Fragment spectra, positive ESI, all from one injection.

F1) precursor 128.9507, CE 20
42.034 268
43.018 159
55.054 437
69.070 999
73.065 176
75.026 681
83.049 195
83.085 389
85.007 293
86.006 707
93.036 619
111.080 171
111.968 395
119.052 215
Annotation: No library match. Formula: undetermined. It comes off at 641 s.

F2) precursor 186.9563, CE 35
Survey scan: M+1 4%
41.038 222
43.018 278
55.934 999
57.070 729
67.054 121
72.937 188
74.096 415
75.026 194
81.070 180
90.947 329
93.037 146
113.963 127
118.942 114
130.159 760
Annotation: Reads as iron adduct ion (FeC4H5NO4+). It comes off at 669 s.

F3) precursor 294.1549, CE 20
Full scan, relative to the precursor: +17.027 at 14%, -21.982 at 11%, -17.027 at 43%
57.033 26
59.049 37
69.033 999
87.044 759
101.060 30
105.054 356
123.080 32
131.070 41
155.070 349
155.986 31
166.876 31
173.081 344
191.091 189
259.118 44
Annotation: Assigned ions: 87.044 C4H7O2+, 69.033 C4H5O+. [M+NH4]+ of C12H20O7, probably 3R-[3R-(3R-Hydroxybutyryloxy)-butyryloxy)buteric acid, CC(O)CC(=O)OC(C)CC(=O)OC(C)CC(=O)O. It comes off at 665 s.
Candidates for C12H20O7 [M+NH4]+, with the chance of each: 0.70 3R-[3R-(3R-Hydroxybutyryloxy)-butyryloxy)buteric acid, CC(O)CC(=O)OC(C)CC(=O)OC(C)CC(=O)O; 0.04 2-[3-(4-hydroxybutanoyloxy)butanoyloxy]butanoic acid, CCC(OC(=O)CC(C)OC(=O)CCCO)C(=O)O; 0.26 other

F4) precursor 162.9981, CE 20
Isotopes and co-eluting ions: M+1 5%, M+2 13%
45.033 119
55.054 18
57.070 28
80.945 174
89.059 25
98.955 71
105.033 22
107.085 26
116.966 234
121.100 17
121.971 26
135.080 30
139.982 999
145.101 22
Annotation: Likely inorganic or metal-containing ion. It comes off at 625 s.

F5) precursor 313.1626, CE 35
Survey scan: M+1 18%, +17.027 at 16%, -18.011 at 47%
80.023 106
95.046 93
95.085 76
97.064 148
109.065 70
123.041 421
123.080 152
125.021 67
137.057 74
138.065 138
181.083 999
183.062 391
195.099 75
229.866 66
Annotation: C14H26NaO6+; most likely C14H26O6 as [M+Na]+. No structure assigned. It comes off at 667 s.

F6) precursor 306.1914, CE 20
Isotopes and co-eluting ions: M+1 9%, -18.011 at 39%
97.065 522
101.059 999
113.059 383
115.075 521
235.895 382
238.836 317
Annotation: C14H28NO6+; most likely C14H24O6 as [M+NH4]+. No structure assigned. This ion alone may not settle the call. It comes off at 639 s.

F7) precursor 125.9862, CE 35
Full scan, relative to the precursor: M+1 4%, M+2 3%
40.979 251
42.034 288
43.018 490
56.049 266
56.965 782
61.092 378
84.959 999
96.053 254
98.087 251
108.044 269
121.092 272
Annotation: Likely inorganic or metal-containing ion. This scan alone may not settle the call. It comes off at 636 s.

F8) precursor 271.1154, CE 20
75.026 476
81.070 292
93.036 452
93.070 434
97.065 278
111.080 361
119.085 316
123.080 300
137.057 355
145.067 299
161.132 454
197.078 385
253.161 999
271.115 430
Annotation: Ion formula probably C11H20NaO6+. The call may need more than this one scan. The spectrum may be mixed. It comes off at 660 s.

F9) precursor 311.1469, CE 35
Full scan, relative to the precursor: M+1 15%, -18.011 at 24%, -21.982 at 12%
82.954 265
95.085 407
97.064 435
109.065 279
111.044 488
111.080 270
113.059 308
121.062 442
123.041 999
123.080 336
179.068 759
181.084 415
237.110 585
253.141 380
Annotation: C14H24NaO6+; most likely C14H24O6 as [M+Na]+. No structure assigned. This scan alone may not settle the call. It comes off at 657 s.

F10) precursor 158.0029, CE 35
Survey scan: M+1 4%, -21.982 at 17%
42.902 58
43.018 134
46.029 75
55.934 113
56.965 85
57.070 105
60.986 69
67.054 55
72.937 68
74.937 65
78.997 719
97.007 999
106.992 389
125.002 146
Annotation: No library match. Formula: undetermined. By mass alone: 43.018 C2H3O+. It comes off at 638 s.

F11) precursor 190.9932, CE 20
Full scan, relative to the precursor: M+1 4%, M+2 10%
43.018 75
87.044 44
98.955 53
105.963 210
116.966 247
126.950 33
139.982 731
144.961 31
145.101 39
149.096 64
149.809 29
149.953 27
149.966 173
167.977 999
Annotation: Likely inorganic or metal-containing ion. It comes off at 655 s.

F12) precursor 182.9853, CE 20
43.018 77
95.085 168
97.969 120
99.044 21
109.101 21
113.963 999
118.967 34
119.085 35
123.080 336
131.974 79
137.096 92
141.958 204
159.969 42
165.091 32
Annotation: Likely inorganic or metal-containing ion. The spectrum may be mixed. It comes off at 626 s.

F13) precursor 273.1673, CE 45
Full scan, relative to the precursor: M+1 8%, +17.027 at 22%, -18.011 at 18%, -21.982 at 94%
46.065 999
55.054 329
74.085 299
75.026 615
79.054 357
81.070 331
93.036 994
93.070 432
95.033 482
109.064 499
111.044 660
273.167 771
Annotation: C12H26NaO5+; most likely C12H26O5 as [M+Na]+. No structure assigned. Class: Organooxygen compounds. This ion alone may not settle the call. It comes off at 657 s.

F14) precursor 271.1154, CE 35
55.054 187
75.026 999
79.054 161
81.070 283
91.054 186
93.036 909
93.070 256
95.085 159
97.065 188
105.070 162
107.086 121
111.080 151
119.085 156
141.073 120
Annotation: Ion formula probably C11H20NaO6+. The call may need more than this one scan. The spectrum may be mixed. It comes off at 655 s.

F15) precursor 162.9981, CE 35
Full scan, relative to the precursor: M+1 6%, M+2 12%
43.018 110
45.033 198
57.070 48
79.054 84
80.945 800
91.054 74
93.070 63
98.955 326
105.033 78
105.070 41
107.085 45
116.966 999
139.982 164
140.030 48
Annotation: Likely inorganic or metal-containing ion. It comes off at 644 s.

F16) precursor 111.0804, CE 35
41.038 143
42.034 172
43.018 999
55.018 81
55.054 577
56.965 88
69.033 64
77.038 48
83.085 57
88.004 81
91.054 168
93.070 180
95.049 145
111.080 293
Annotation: Fragment formulas: 93.070 C7H9+, 55.054 C4H7+, 43.018 C2H3O+. C7H11O+; most likely C7H10O as [M+H]+. No structure assigned. The spectrum may be mixed. It comes off at 650 s.

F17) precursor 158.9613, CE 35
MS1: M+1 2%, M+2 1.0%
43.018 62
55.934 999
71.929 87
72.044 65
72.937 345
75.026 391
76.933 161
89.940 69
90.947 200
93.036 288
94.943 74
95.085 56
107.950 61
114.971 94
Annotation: Reads as iron adduct ion (FeC3H5NO3+). It comes off at 645 s.

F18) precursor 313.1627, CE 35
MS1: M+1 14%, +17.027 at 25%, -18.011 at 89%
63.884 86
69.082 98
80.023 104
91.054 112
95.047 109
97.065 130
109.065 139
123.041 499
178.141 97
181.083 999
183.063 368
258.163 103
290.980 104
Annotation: C14H26NaO6+; most likely C14H26O6 as [M+Na]+. No structure assigned. It comes off at 640 s.

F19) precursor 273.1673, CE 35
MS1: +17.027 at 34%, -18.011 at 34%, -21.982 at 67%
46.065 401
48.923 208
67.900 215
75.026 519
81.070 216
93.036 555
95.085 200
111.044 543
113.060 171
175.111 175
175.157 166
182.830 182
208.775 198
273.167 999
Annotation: The ion is C12H26NaO5+. This ion alone may not settle the call. Much of the strong signal is not assigned to this ion. It comes off at 662 s.

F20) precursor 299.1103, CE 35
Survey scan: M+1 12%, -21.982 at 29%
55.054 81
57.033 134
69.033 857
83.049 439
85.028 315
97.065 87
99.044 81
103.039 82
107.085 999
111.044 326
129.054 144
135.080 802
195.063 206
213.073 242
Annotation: Tentatively 3R-[3R-(3R-Hydroxybutyryloxy)-butyryloxy)buteric acid, CC(O)CC(=O)OC(C)CC(=O)OC(C)CC(=O)O (C12H20O7, [M+Na]+). This ion alone may not settle the call. It comes off at 664 s.

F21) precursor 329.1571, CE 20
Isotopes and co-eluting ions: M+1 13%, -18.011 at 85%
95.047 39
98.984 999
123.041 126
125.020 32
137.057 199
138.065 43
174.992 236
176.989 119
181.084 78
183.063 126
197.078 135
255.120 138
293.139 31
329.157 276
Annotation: Ion formula probably C14H26NaO7+. This ion alone may not settle the call. It comes off at 648 s.

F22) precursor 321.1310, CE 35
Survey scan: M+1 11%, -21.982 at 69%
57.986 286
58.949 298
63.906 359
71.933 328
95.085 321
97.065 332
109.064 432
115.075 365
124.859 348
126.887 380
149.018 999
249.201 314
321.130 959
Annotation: The ion is C15H22NaO6+. This ion alone may not settle the call. Much of the strong signal is not assigned to this ion. It comes off at 666 s.

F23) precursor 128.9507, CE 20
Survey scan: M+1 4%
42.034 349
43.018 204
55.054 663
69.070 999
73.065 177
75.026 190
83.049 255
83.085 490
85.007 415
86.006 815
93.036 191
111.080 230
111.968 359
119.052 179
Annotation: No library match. Formula: undetermined. It comes off at 662 s.

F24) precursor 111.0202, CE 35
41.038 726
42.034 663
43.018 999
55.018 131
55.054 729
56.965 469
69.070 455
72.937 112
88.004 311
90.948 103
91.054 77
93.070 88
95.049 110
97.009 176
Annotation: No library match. Formula: undetermined. By mass alone: 55.018 C3H3O+, 43.018 C2H3O+. The spectrum may be mixed. It comes off at 627 s.

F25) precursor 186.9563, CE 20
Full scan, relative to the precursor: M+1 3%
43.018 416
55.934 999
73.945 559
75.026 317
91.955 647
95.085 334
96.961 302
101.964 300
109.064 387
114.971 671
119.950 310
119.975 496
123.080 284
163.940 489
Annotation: Likely inorganic or metal-containing ion. It comes off at 659 s.

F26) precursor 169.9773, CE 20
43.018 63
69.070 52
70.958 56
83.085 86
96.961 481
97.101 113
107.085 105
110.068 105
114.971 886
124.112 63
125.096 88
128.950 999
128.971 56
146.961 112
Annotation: Likely inorganic or metal-containing ion. It comes off at 628 s.

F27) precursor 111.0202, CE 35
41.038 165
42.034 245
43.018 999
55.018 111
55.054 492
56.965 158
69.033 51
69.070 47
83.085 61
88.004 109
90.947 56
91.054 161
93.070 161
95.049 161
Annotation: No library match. Formula: undetermined. By mass alone: 55.018 C3H3O+, 43.018 C2H3O+. The spectrum may be mixed. It comes off at 647 s.

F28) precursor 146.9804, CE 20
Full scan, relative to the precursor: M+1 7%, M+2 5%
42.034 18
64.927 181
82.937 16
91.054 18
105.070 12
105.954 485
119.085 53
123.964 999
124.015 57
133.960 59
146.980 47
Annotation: Likely inorganic or metal-containing ion. It comes off at 668 s.

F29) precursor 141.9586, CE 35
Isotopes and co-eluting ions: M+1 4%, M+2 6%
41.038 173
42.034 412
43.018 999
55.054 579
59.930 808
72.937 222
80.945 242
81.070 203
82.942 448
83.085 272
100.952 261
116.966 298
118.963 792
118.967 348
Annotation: Likely inorganic or metal-containing ion. It comes off at 632 s.

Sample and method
Organism: Homo sapiens
Instrument: Thermo Orbitrap Fusion Lumos Tribrid
Study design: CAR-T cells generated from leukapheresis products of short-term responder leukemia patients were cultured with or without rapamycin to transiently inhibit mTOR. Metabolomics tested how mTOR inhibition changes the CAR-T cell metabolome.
This injection: treatment: rapamycin (mTOR inhibitor); material: CAR-T cells; method: reversed-phase positive mode; health: leukemia, short-term responder to CD19 CAR T therapy; outcome: Short term responders
Project: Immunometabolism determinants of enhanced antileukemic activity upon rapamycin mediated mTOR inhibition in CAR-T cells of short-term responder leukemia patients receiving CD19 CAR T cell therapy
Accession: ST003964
